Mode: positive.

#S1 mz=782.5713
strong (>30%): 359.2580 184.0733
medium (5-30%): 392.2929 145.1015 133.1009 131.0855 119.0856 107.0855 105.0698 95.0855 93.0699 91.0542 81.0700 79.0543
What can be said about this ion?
Tentatively the lipid PC O-36:5;O (C44H80NO8P, [M+H]+). tR 616 s.
Peaks: 79.0543 = C6H7+ | 81.0700 = C6H9+ | 91.0542 = C7H7+ | 93.0699 = C7H9+ | 95.0855 = C7H11+ | 105.0698 = C8H9+ | 107.0855 = C8H11+ | 119.0856 = C9H11+ | 131.0855 = C10H11+ | 133.1009 = C10H13+ | 145.1015 = C11H13+ | 184.0733 = C5H15NO4P+ | 359.2580 = C23H35O3+

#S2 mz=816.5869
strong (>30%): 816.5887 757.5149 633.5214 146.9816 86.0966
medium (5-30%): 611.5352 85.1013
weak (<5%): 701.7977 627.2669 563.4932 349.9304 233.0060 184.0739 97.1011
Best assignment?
Best ion formula, uncertain: C46H84NNaO7P+. tR 822 s.
Peaks: 85.1013 = C6H13+ | 86.0966 = C5H12N+ | 97.1011 = C7H13+ | 146.9816 = C2H5NaO4P+ | 757.5149 = C43H75NaO7P+ (loss of C3H9N) | 816.5887 = C46H84NNaO7P+ precursor

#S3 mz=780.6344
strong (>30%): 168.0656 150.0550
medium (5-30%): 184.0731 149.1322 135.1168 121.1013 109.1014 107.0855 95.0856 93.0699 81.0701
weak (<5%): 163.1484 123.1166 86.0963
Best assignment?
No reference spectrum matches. Formula: undetermined. Small ions: 149.1322 C11H17+, 135.1168 C10H15+, 121.1013 C9H13+, 109.1014 C8H13+, 107.0855 C8H11+, 95.0856 C7H11+, 93.0699 C7H9+, 81.0701 C6H9+. tR 625 s.

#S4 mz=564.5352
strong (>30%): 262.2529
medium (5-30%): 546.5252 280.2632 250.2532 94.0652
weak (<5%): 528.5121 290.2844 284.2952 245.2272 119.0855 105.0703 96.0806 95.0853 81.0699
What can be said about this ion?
Tentatively the lipid Cer 36:2;O2 (C36H69NO3, [M+H]+). tR 717 s.
Peaks: 94.0652 = C6H8N+ | 250.2532 = C17H32N+ | 262.2529 = C18H32N+ | 280.2632 = C18H34NO+ | 284.2952 = C18H38NO+ | 546.5252 = C36H68NO2+ (loss of H2O)

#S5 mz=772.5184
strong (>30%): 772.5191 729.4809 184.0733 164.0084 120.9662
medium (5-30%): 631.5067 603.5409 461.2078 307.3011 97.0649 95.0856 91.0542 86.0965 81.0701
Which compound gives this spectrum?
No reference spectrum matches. Formula: undetermined. Small ions: 95.0856 C7H11+, 91.0542 C7H7+, 86.0965 C5H12N+, 81.0701 C6H9+. tR 617 s.

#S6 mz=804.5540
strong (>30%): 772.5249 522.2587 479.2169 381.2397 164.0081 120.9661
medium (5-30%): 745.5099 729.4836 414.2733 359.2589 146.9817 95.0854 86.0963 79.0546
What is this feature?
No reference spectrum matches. Formula: undetermined. Precursor loses CH4O to 772.5249. Small ions: 95.0854 C7H11+, 86.0963 C5H12N+, 79.0546 C6H7+. tR 822 s.

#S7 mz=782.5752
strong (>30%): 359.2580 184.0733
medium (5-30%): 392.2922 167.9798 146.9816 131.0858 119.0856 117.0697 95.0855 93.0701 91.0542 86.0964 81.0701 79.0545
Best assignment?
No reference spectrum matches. Formula: undetermined. Small ions: 131.0858 C10H11+, 119.0856 C9H11+, 117.0697 C9H9+, 95.0855 C7H11+, 93.0701 C7H9+, 91.0542 C7H7+, 86.0964 C5H12N+, 81.0701 C6H9+, 79.0545 C6H7+. tR 823 s.

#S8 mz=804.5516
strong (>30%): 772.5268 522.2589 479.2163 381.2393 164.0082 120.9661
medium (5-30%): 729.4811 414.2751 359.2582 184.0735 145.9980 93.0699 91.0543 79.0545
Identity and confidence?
Best ion formula, uncertain: C46H79NO8P+. This scan alone may not settle the call. tR 614 s.
Peaks: 79.0545 = C6H7+ | 91.0543 = C7H7+ | 93.0699 = C7H9+ | 184.0735 = C5H15NO4P+ | 359.2582 = C23H35O3+ | 381.2393 = C18H38O6P+ | 414.2751 = C22H41NO4P+ | 479.2163 = C25H36O7P+ | 522.2589 = C27H41NO7P+ | 729.4811 = C43H70O7P+ (loss of C3H9NO) | 772.5268 = C45H75NO7P+ (loss of CH4O)

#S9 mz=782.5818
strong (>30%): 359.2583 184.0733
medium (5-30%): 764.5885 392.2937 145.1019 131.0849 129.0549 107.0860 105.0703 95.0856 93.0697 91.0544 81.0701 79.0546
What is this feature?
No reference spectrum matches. Formula: undetermined. Small ions: 145.1019 C11H13+, 131.0849 C10H11+, 129.0549 C6H9O3+, 107.0860 C8H11+, 105.0703 C8H9+, 95.0856 C7H11+, 93.0697 C7H9+, 91.0544 C7H7+, 81.0701 C6H9+, 79.0546 C6H7+. tR 621 s.

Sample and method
Species: Tunicata
Acquired on: 6545 Q-TOF LC/MS
Preparation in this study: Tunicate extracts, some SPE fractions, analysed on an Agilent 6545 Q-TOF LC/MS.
Method: Agilent 6545 Q-TOF LC/MS
Material: tunicate
Dataset: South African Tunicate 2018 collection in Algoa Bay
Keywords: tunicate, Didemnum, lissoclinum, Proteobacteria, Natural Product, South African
